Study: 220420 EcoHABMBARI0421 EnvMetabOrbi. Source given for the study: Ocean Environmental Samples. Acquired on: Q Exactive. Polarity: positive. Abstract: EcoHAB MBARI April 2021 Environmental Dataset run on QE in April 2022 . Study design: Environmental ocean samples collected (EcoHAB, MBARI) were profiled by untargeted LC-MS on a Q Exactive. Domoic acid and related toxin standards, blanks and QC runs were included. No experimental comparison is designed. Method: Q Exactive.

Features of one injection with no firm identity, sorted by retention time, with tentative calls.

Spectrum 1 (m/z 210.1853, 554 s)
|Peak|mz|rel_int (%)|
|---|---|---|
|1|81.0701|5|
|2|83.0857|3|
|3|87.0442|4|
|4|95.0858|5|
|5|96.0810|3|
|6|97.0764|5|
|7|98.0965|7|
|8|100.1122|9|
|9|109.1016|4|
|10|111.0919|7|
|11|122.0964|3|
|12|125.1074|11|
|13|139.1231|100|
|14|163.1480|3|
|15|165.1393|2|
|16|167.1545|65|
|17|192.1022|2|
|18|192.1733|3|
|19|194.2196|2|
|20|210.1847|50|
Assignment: Best ion formula, uncertain: C13H24NO+. Some main peaks are unassigned, so the spectrum may be mixed.

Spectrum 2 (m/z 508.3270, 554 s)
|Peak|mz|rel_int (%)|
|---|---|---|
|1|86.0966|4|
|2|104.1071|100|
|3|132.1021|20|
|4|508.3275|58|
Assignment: [M+H]+ of C28H45NO7; probably CCC=CCC=CCC=CCC=CCC=CCC(=O)OCC(O)COC(OCC[N+](C)(C)C)C(=O)[O-] or a near isomer.
Possible structures for C28H45NO7 [M+H]+ (probability): 0.71 CCC=CCC=CCC=CCC=CCC=CCC(=O)OCC(O)COC(OCC[N+](C)(C)C)C(=O)[O-] | 0.29 other
Peak assignments: 104.1071 C5H14NO+ | 132.1021 C6H14NO2+ | 508.3275 precursor

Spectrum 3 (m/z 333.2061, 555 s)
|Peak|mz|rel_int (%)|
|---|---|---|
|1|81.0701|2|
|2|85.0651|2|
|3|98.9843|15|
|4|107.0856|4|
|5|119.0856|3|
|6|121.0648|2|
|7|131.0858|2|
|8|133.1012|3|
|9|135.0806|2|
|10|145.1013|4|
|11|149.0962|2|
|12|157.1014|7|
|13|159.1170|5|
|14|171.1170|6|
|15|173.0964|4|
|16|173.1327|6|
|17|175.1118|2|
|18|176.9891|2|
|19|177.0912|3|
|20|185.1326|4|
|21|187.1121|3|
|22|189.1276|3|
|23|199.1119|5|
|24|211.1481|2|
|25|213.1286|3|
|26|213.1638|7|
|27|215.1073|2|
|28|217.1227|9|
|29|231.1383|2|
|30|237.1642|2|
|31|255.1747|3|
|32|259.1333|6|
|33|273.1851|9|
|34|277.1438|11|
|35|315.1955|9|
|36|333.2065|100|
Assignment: C20H29O4+; most likely C20H28O4 as [M+H]+. No structure assigned.
Possible structures for C20H28O4 [M+H]+ (probability): 0.04 C=C1CC2(C)C(C(C)=CC)OC3CC(=O)C(C)(C(=O)OC)C1C32C | 0.04 CC(C)=CC1OC(C)(CC(=O)O)C2=C1C(C)C1CCC(C)C1C2=O | 0.04 C=CC1(C)CC(=O)C2=C(CCC3C(C)(C)OC(=O)CCC23C)C1O | 0.88 other
Peak assignments: 81.0701 C6H9+ | 85.0651 C5H9O+ | 107.0856 C8H11+ | 119.0856 C9H11+ | 121.0648 C8H9O+ | 131.0858 C10H11+ | 133.1012 C10H13+ | 135.0806 C9H11O+ | 145.1013 C11H13+ | 149.0962 C10H13O+ | 157.1014 C12H13+ | 159.1170 C12H15+ | 171.1170 C13H15+ | 173.0964 C12H13O+ | 173.1327 C13H17+ | 175.1118 C12H15O+ | 177.0912 C11H13O2+ | 185.1326 C14H17+ | 187.1121 C13H15O+ | 189.1276 C13H17O+ | 199.1119 C14H15O+ | 211.1481 C16H19+ | 213.1286 C15H17O+ | 213.1638 C16H21+ | 215.1073 C14H15O2+ | 217.1227 C14H17O2+ | 231.1383 C15H19O2+ | 237.1642 C18H21+ (loss of C2H8O4) | 255.1747 C18H23O+ (loss of C2H6O3) | 259.1333 C16H19O3+ (loss of C4H10O) | 273.1851 C18H25O2+ (loss of C2H4O2) | 277.1438 C16H21O4+ (loss of C4H8) | 315.1955 C20H27O3+ (loss of H2O) | 333.2065 precursor
